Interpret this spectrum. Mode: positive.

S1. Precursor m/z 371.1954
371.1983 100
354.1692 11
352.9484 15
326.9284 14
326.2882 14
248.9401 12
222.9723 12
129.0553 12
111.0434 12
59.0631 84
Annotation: Neutral losses: NH3 to 354.1692. Fragments with one fitting formula: 129.0553 C6H9O3+. Formula: undetermined. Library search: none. Retention 2.8 min.

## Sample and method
Run type: standard
Material: lipid standards
Method: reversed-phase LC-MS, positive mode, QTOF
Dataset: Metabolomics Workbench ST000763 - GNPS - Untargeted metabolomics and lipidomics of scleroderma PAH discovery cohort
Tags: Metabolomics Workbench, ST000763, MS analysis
